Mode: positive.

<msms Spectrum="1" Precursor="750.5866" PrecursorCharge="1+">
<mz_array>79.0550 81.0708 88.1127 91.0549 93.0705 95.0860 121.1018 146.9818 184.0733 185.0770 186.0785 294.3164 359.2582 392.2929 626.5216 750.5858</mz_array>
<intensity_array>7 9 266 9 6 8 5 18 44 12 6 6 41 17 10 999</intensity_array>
<ion>"" "" "C5H14N+" "" "" "" "" "" "" "" "" "" "C21H36NaO3+" "" "" "precursor"</ion>
</msms>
A weak lead: HexCer 36:1;O2, C42H81NO8, [M+Na]+. This ion alone may not settle the call. Estimated probability 0.66. Observed at 584 s. CE 25.

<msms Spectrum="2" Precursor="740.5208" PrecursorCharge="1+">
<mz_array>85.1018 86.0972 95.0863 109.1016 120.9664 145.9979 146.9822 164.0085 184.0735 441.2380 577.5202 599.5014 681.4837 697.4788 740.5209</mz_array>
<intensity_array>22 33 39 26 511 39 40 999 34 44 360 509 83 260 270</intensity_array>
<ion>"" "" "" "" "" "" "" "C2H8NNaO4P+" "" "" "" "" "" "" "precursor"</ion>
</msms>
C39H76NNaO8P+; most likely C39H76NO8P as [M+Na]+. No structure assigned. Class: Glycerophospholipids. Estimated probability 0.87. Observed at 585 s. CE 25.

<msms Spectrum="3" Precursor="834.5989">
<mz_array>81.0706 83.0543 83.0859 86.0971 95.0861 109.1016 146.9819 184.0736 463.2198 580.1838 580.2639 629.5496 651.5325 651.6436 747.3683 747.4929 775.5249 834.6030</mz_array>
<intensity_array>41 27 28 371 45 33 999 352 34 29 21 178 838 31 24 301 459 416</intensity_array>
<ion>"C6H9+" "" "" "C5H12N+" "C7H11+" "" "C2H5NaO4P+" "" "" "" "" "C39H74NaO4+" "" "" "" "" "" "precursor"</ion>
</msms>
C46H86NNaO8P+; most likely C46H86NO8P as [M+Na]+. No structure assigned. Estimated probability 0.80. Observed at 585 s. CE 25.

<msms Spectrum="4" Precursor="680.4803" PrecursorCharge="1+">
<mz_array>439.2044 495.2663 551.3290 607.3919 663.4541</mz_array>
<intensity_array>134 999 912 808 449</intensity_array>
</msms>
Composition C42H67NO4P+; not identified further. Observed at 588 s. CE 25.

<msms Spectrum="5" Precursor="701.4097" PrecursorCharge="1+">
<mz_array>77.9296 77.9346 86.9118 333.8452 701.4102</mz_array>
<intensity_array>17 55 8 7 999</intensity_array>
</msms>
Tentative composition C42H63KO4P+. This ion alone may not settle the call. Observed at 588 s. CE 25.

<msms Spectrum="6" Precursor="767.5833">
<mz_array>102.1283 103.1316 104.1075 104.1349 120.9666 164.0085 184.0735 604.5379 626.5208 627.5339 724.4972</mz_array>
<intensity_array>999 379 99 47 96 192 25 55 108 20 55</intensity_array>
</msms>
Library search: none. No formula scored well. Small ions: 104.1075 C5H14NO+, 102.1283 C6H16N+. Observed at 588 s. CE 25.

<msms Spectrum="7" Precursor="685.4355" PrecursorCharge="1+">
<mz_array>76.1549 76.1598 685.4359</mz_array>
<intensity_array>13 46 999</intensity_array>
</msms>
Tentative composition C42H63NaO4P+. This ion alone may not settle the call. Observed at 589 s. CE 25.

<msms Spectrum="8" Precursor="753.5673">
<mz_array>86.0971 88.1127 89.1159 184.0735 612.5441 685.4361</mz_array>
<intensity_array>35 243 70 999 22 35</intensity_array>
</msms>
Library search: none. Tentative formulas, best first: C39H83N2O7P2+ (82% of fragment height). Small ions: 88.1127 C5H14N+. The spectrum may be mixed. Observed at 589 s. CE 25.

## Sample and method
Organism or sample type: Homo sapiens
MS platform: Thermo Q Exactive Orbitrap
Sample metadata: blank or medium control
Extract: methanol-chloroform lipid extraction
Genotype: control shRNA (shNC)
Medium: DMEM with 10% fetal bovine serum
Material: renal cancer cells
Method: positive ion mode
Strain: RCC4
Title: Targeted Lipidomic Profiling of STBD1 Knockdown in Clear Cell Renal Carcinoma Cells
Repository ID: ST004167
